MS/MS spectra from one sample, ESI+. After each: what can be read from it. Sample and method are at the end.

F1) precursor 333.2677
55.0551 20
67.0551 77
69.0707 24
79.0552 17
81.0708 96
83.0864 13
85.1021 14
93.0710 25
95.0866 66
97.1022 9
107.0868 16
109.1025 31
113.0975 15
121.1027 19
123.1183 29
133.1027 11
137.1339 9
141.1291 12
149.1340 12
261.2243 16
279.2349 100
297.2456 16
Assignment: Best ion formula, uncertain: C18H37O5+. Another ion of the same compound would help confirm this. (p = 0.51). Observed at 5.8 min.
Assigned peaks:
- 149.1340: C11H17+ (C7H20O5 lost)
- 137.1339: C10H17+ (C8H20O5 lost)
- 133.1027: C10H13+
- 123.1183: C9H15+
- 121.1027: C9H13+
- 113.0975: C7H13O+
- 109.1025: C8H13+
- 107.0868: C8H11+
- 97.1022: C7H13+
- 95.0866: C7H11+
- 93.0710: C7H9+
- 85.1021: C6H13+
- 83.0864: C6H11+
- 81.0708: C6H9+
- 79.0552: C6H7+
- 69.0707: C5H9+
- 67.0551: C5H7+
- 55.0551: C4H7+

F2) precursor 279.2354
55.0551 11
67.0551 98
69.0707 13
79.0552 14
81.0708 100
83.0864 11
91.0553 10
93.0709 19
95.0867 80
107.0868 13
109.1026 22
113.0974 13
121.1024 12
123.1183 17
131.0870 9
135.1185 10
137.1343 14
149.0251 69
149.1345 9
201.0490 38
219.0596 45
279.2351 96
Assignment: Composition C18H31O2+; not identified further. Likely class: Fatty Acyls. This scan alone may not settle the call. (p = 0.90). Observed at 5.8 min.
Assigned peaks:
- 279.2351: C18H31O2+ (precursor)
- 135.1185: C10H15+ (C8H16O2 lost)
- 131.0870: C10H11+ (C8H20O2 lost)
- 123.1183: C9H15+ (C9H16O2 lost)
- 121.1024: C9H13+ (C9H18O2 lost)
- 113.0974: C7H13O+ (C11H18O lost)
- 109.1026: C8H13+ (C10H18O2 lost)
- 107.0868: C8H11+ (C10H20O2 lost)
- 95.0867: C7H11+ (C11H20O2 lost)
- 93.0709: C7H9+ (C11H22O2 lost)
- 91.0553: C7H7+ (C11H24O2 lost)
- 83.0864: C6H11+ (C12H20O2 lost)
- 81.0708: C6H9+ (C12H22O2 lost)
- 79.0552: C6H7+
- 69.0707: C5H9+
- 67.0551: C5H7+
- 55.0551: C4H7+

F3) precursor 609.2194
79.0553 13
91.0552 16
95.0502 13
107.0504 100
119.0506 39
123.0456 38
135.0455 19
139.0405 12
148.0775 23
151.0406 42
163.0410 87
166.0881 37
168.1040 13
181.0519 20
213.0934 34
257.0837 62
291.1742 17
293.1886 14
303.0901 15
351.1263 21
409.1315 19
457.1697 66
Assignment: Best ion formula, uncertain: C36H33O9+. This scan alone may not settle the call. (p = 0.69). Observed at 5.7 min.
Assigned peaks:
- 409.1315: C23H21O7+
- 351.1263: C21H19O5+
- 293.1886: C21H25O+
- 291.1742: C21H23O+
- 151.0406: C8H7O3+
- 139.0405: C7H7O3+
- 135.0455: C8H7O2+
- 123.0456: C7H7O2+
- 119.0506: C8H7O+
- 107.0504: C7H7O+
- 95.0502: C6H7O+
- 91.0552: C7H7+
- 79.0553: C6H7+

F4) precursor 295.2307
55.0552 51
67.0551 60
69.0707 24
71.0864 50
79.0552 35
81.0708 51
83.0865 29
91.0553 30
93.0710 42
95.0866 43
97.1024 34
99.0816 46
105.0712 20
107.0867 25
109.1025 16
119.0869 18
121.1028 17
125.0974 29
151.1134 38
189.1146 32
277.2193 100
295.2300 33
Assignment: Precursor loses H2O to 277.2193. Small ions: 151.1134 C10H15O+, 125.0974 C8H13O+, 121.1028 C9H13+, 109.1025 C8H13+, 107.0867 C8H11+, 99.0816 C6H11O+, 97.1024 C7H13+, 95.0866 C7H11+, 93.0710 C7H9+, 83.0865 C6H11+, 81.0708 C6H9+, 79.0552 C6H7+, 71.0864 C5H11+, 69.0707 C5H9+, 67.0551 C5H7+, 55.0552 C4H7+. Observed at 5.7 min.

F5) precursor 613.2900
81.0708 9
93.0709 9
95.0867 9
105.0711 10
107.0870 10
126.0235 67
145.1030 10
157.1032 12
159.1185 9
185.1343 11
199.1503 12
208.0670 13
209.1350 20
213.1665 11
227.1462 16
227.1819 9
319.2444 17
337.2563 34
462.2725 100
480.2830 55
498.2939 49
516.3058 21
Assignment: Tentatively 3-Sulfocholyltaurine, CC(CCC(=O)NCCS(=O)(=O)O)C1CCC2C3C(O)CC4CC(OS(=O)(=O)O)CCC4(C)C3CC(O)C12C or a related isomer (C26H45NO10S2, [M+NH4]+). Likely class: Steroids and steroid derivatives. (p = 0.52). Observed at 5.6 min.
Assigned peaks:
- 498.2939: C23H48NO6S2+ (C3HNO4 lost)
- 227.1819: C14H27S+
- 227.1462: C13H23OS+
- 213.1665: C13H25S+
- 209.1350: C13H21S+
- 199.1503: C12H23S+
- 159.1185: C12H15+
- 157.1032: C9H17S+
- 126.0235: C2H8NO3S+
- 107.0870: C8H11+
- 105.0711: C8H9+
- 95.0867: C7H11+
- 93.0709: C7H9+
- 81.0708: C6H9+
Structure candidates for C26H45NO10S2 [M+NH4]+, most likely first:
- 3-Sulfocholyltaurine, CC(CCC(=O)NCCS(=O)(=O)O)C1CCC2C3C(O)CC4CC(OS(=O)(=O)O)CCC4(C)C3CC(O)C12C, p=0.26
- CC(CCC(=O)NCCS(=O)(=O)O)C1CCC2C3C(OS(=O)(=O)O)CC4CC(O)CCC4(C)C3CC(O)C12C, p=0.16
- something else, p=0.58

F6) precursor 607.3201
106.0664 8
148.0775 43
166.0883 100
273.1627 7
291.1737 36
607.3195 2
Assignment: Best ion formula, uncertain: C33H43N4O7+. This scan alone may not settle the call. Some main peaks are unassigned, so the spectrum may be mixed. Observed at 5.7 min.

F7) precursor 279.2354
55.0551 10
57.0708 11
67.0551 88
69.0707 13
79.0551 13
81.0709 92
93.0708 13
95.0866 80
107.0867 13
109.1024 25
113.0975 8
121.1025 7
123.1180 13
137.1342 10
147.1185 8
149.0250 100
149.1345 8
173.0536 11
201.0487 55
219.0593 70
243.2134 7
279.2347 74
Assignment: Best ion formula, uncertain: C18H31O2+. This scan alone may not settle the call. (p = 0.86). Observed at 5.7 min.
Assigned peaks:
- 279.2347: C18H31O2+ (precursor)
- 147.1185: C11H15+ (C7H16O2 lost)
- 123.1180: C9H15+ (C9H16O2 lost)
- 121.1025: C9H13+ (C9H18O2 lost)
- 113.0975: C7H13O+ (C11H18O lost)
- 109.1024: C8H13+ (C10H18O2 lost)
- 107.0867: C8H11+ (C10H20O2 lost)
- 95.0866: C7H11+ (C11H20O2 lost)
- 93.0708: C7H9+ (C11H22O2 lost)
- 81.0709: C6H9+ (C12H22O2 lost)
- 79.0551: C6H7+
- 69.0707: C5H9+
- 67.0551: C5H7+
- 57.0708: C4H9+
- 55.0551: C4H7+

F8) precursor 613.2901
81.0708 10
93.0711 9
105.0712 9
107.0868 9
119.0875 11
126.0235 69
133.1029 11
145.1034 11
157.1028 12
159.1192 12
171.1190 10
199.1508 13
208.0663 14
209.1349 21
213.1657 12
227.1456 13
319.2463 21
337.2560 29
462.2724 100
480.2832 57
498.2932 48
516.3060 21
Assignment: Tentatively 3-Sulfocholyltaurine, CC(CCC(=O)NCCS(=O)(=O)O)C1CCC2C3C(O)CC4CC(OS(=O)(=O)O)CCC4(C)C3CC(O)C12C or a related isomer (C26H45NO10S2, [M+NH4]+). Likely class: Steroids and steroid derivatives. (p = 0.52). Observed at 5.7 min.
Assigned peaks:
- 498.2932: C23H48NO6S2+ (C3HNO4 lost)
- 227.1456: C13H23OS+
- 209.1349: C13H21S+
- 199.1508: C12H23S+
- 171.1190: C10H19S+
- 159.1192: C9H19S+
- 157.1028: C12H13+
- 145.1034: C8H17S+
- 126.0235: C2H8NO3S+
- 119.0875: C6H15S+
- 107.0868: C8H11+
- 105.0712: C8H9+
- 93.0711: C7H9+
- 81.0708: C6H9+
Structure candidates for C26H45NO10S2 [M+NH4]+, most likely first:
- 3-Sulfocholyltaurine, CC(CCC(=O)NCCS(=O)(=O)O)C1CCC2C3C(O)CC4CC(OS(=O)(=O)O)CCC4(C)C3CC(O)C12C, p=0.26
- CC(CCC(=O)NCCS(=O)(=O)O)C1CCC2C3C(OS(=O)(=O)O)CC4CC(O)CCC4(C)C3CC(O)C12C, p=0.16
- something else, p=0.58

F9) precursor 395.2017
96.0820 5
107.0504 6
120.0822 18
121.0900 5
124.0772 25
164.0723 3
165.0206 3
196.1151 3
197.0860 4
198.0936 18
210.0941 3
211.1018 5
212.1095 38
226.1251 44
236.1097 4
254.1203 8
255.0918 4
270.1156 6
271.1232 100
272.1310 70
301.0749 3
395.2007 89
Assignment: Best ion formula, uncertain: C23H27N2O4+. This scan alone may not settle the call. Observed at 5.6 min.

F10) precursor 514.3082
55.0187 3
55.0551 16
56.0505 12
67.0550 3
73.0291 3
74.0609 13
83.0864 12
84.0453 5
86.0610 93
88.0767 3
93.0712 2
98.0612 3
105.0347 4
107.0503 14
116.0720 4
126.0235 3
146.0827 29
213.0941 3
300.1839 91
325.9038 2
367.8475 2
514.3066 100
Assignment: Small ions: 86.0610 C4H8NO+, 84.0453 C4H6NO+, 83.0864 C6H11+, 74.0609 C3H8NO+, 56.0505 C3H6N+, 55.0551 C4H7+. Observed at 5.8 min.

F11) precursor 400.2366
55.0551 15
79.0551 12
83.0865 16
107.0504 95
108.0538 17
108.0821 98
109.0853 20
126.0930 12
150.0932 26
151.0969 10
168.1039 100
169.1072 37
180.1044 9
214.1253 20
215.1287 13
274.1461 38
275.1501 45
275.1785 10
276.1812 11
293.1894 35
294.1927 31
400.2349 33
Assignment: Small ions: 126.0930 C7H12NO+, 108.0821 C7H10N+, 83.0865 C6H11+, 79.0551 C6H7+, 55.0551 C4H7+. Observed at 5.8 min.

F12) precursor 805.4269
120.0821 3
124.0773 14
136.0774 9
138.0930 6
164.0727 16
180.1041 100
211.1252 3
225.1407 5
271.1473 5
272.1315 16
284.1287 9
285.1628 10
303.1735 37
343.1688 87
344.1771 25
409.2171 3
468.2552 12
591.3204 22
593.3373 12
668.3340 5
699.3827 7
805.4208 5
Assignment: Small ions: 138.0930 C8H12NO+, 124.0773 C7H10NO+. Observed at 5.7 min.

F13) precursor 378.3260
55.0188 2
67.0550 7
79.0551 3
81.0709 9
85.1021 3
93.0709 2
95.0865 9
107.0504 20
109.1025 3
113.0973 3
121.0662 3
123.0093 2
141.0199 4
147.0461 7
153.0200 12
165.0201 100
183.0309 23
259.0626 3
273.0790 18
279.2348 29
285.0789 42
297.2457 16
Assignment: Best ion formula, uncertain: C20H44NO5+. This scan alone may not settle the call. Observed at 5.8 min.

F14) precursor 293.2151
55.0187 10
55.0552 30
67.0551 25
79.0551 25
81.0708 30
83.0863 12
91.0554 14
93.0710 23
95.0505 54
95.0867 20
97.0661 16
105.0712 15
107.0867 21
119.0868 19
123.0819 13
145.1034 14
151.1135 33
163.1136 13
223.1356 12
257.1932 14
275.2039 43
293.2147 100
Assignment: Precursor loses H2O to 275.2039, 2 H2O to 257.1932. Small ions: 123.0819 C8H11O+, 107.0867 C8H11+, 97.0661 C6H9O+, 95.0867 C7H11+, 95.0505 C6H7O+, 93.0710 C7H9+, 83.0863 C6H11+, 81.0708 C6H9+, 79.0551 C6H7+, 67.0551 C5H7+, 55.0552 C4H7+, 55.0187 C3H3O+. Observed at 5.6 min.

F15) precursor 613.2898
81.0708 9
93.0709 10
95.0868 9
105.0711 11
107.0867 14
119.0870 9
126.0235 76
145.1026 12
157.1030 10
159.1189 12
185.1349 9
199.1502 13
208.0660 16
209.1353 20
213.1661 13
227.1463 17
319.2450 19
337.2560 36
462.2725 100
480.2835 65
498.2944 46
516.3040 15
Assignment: Tentatively 3-Sulfocholyltaurine, CC(CCC(=O)NCCS(=O)(=O)O)C1CCC2C3C(O)CC4CC(OS(=O)(=O)O)CCC4(C)C3CC(O)C12C or a related isomer (C26H45NO10S2, [M+NH4]+). Likely class: Steroids and steroid derivatives. (p = 0.52). Observed at 5.7 min.
Assigned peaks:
- 498.2944: C23H48NO6S2+ (C3HNO4 lost)
- 227.1463: C13H23OS+
- 213.1661: C13H25S+
- 209.1353: C13H21S+
- 185.1349: C11H21S+
- 159.1189: C9H19S+
- 157.1030: C9H17S+
- 145.1026: C11H13+
- 126.0235: C2H8NO3S+
- 119.0870: C9H11+
- 107.0867: C8H11+
- 105.0711: C8H9+
- 95.0868: C7H11+
- 93.0709: C7H9+
- 81.0708: C6H9+
Structure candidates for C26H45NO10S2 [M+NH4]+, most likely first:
- 3-Sulfocholyltaurine, CC(CCC(=O)NCCS(=O)(=O)O)C1CCC2C3C(O)CC4CC(OS(=O)(=O)O)CCC4(C)C3CC(O)C12C, p=0.26
- CC(CCC(=O)NCCS(=O)(=O)O)C1CCC2C3C(OS(=O)(=O)O)CC4CC(O)CCC4(C)C3CC(O)C12C, p=0.16
- something else, p=0.58

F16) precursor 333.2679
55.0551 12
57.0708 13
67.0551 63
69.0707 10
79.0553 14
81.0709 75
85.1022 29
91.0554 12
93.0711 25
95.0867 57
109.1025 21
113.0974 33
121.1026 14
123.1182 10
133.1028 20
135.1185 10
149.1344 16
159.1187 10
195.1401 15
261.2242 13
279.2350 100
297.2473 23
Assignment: Best ion formula, uncertain: C18H37O5+. Another ion of the same compound would help confirm this. (p = 0.60). Observed at 5.7 min.
Assigned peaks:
- 135.1185: C10H15+ (C8H22O5 lost)
- 133.1028: C10H13+
- 123.1182: C9H15+
- 121.1026: C9H13+
- 113.0974: C7H13O+
- 109.1025: C8H13+
- 95.0867: C7H11+
- 93.0711: C7H9+
- 91.0554: C7H7+
- 85.1022: C6H13+
- 81.0709: C6H9+
- 79.0553: C6H7+
- 69.0707: C5H9+
- 67.0551: C5H7+
- 57.0708: C4H9+
- 55.0551: C4H7+

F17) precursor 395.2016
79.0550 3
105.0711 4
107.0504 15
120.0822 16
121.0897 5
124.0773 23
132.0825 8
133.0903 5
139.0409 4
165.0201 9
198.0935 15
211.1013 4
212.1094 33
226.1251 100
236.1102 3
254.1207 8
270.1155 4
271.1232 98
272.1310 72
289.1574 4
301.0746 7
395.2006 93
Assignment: Best ion formula, uncertain: C23H27N2O4+. This scan alone may not settle the call. Some main peaks are unassigned, so the spectrum may be mixed. Observed at 5.7 min.

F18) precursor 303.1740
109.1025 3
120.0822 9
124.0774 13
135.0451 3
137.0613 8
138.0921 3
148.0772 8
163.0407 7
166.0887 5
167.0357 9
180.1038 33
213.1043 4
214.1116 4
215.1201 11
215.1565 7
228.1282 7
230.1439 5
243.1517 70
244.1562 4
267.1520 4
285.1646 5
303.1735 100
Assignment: Tentatively CCC1=C(C)C(=O)NC1=Cc1[nH]c(C)c(CCC(=O)O)c1C or a related isomer (C17H22N2O3, [M+H]+). Likely class: Tetrapyrroles and derivatives. (p = 0.51). Observed at 5.8 min.
Assigned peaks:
- 303.1735: C17H23N2O3+ (precursor)
- 267.1520: C17H19N2O+ (2 H2O lost)
- 243.1517: C15H19N2O+ (C2H4O2 lost)
- 215.1565: C14H19N2+ (C3H4O3 lost)
- 215.1201: C13H15N2O+ (C4H8O2 lost)
- 213.1043: C13H13N2O+ (C4H10O2 lost)
- 163.0407: C9H7O3+ (C8H16N2 lost)
- 148.0772: C9H10NO+ (C8H13NO2 lost)
- 138.0921: C8H12NO+ (C9H11NO2 lost)
- 137.0613: C8H9O2+ (C9H14N2O lost)
- 135.0451: C8H7O2+ (C9H16N2O lost)
- 120.0822: C8H10N+ (C9H13NO3 lost)
- 109.1025: C8H13+ (C9H10N2O3 lost)
Structure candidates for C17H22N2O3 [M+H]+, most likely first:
- CCC1=C(C)C(=O)NC1=Cc1[nH]c(C)c(CCC(=O)O)c1C, p=0.29
- CCC1=C(CC)C(=Cc2[nH]cc(CCC(=O)O)c2C)NC1=O, p=0.05
- CCC1=C(C)C(=O)NC1=Cc1cc(C)c(CCCC(=O)O)[nH]1, p=0.04
- something else, p=0.62

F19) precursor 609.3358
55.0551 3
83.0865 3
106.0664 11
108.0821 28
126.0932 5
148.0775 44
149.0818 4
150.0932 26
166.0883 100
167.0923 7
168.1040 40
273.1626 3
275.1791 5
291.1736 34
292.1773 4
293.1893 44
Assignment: Composition C33H45N4O7+; not identified further. Some main peaks are unassigned, so the spectrum may be mixed. Observed at 5.6 min.

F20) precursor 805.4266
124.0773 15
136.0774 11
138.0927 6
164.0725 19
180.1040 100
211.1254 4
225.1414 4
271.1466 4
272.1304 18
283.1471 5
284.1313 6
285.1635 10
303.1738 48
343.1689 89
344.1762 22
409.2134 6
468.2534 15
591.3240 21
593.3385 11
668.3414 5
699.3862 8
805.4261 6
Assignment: Small ions: 138.0927 C8H12NO+, 124.0773 C7H10NO+. Observed at 5.8 min.

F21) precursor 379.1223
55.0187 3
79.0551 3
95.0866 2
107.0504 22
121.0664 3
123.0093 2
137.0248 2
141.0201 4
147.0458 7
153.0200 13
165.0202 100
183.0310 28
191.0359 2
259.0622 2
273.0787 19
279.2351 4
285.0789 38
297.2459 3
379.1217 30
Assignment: Best ion formula, uncertain: C22H19O6+. This scan alone may not settle the call. Some main peaks are unassigned, so the spectrum may be mixed. Observed at 5.8 min.

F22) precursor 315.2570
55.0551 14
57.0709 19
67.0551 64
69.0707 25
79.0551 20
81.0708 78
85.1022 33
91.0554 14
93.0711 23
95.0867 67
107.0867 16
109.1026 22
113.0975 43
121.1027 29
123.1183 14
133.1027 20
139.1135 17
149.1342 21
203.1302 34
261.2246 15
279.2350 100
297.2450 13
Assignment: Best ion formula, uncertain: C18H35O4+. Another ion of the same compound would help confirm this. (p = 0.72). Observed at 5.7 min.
Assigned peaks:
- 297.2450: C18H33O3+ (H2O lost)
- 133.1027: C10H13+ (C8H22O4 lost)
- 123.1183: C9H15+ (C9H20O4 lost)
- 121.1027: C9H13+ (C9H22O4 lost)
- 113.0975: C7H13O+
- 109.1026: C8H13+
- 107.0867: C8H11+
- 95.0867: C7H11+
- 93.0711: C7H9+
- 91.0554: C7H7+
- 85.1022: C6H13+
- 81.0708: C6H9+
- 79.0551: C6H7+
- 69.0707: C5H9+
- 67.0551: C5H7+
- 57.0709: C4H9+
- 55.0551: C4H7+

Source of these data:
Organism: Mus musculus
Acquired on: Q Exactive
Dataset: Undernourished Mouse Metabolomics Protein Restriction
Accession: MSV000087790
